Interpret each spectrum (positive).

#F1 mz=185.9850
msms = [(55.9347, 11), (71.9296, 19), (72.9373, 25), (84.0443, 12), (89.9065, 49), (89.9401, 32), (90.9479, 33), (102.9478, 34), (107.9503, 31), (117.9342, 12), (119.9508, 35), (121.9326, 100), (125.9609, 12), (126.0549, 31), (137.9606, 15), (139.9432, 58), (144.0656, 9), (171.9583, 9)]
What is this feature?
Likely inorganic or metal-containing ion. (p = 0.80) The spectrum may be mixed. Eluted at 830 s. Collision energy 32.

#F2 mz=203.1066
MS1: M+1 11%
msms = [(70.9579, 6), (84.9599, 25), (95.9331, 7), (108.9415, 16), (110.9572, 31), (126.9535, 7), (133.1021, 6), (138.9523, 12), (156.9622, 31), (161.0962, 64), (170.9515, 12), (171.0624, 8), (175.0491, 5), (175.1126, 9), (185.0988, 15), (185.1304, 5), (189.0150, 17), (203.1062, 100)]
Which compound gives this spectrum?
Losses from the precursor: CO to 175.1126, C2H2O to 161.0962. Main product ions: 175.1126 C12H15O+, 161.0962 C11H13O+, 133.1021 C10H13+. Ion formula probably C13H15O2+. Eluted at 829 s. Collision energy 32.

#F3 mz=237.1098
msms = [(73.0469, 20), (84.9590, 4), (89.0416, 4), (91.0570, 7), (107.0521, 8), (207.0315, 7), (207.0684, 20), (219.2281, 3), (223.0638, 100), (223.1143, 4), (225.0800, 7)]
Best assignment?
Likely siloxane background ion. (p = 0.95) The spectrum may be mixed. Eluted at 827 s. Collision energy 32.

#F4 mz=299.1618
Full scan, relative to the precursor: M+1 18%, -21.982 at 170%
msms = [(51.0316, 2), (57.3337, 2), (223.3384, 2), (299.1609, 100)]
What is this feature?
Ion formula C17H24NaO3+; adduct and structure open. This scan alone may not settle the call. Eluted at 828 s. Collision energy 32.

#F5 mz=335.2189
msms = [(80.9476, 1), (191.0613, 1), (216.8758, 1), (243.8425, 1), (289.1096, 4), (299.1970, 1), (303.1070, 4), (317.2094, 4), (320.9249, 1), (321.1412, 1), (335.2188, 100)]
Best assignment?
Losses from the precursor: H2O to 317.2094, 2 H2O to 299.1970. Ion formula probably C18H32NaO4+. This scan alone may not settle the call. The spectrum may be mixed. Eluted at 830 s. Collision energy 32.

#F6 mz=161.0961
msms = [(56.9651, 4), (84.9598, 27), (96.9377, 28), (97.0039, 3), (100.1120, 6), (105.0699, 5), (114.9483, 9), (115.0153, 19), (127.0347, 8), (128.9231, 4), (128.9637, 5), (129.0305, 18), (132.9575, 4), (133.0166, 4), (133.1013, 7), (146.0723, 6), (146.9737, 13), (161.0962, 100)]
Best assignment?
Ion formula probably C11H13O+. May be an in-source fragment. Some main peaks are unassigned, so the spectrum may be mixed. The spectrum may be mixed. Eluted at 828 s. Collision energy 32.

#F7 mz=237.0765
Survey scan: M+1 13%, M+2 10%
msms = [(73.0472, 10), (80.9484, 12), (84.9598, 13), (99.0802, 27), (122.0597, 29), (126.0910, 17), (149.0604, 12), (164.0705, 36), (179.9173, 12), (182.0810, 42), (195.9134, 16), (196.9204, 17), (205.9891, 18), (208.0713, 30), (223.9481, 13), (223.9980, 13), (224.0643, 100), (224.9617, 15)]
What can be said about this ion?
Low-mass fragments fit 99.0802 C6H11O+. Formula: undetermined. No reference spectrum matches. Eluted at 828 s. Collision energy 32.

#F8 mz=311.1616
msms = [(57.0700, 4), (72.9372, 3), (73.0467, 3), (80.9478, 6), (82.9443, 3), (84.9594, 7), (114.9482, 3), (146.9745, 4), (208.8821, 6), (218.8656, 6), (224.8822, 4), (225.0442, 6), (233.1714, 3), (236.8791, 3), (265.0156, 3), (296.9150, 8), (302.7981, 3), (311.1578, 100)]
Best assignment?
Ion formula C18H24NaO3+; adduct and structure open. This ion alone may not settle the call. The spectrum may be mixed. Eluted at 829 s. Collision energy 32.

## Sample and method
Sample origin: Homo sapiens
MS platform: Thermo Q Exactive HF-X Orbitrap
Material: seminal plasma
Clinical group: normal semen quality
Birth outcome: Not-live birth
Run details: seminal quality: NSQ
Dataset: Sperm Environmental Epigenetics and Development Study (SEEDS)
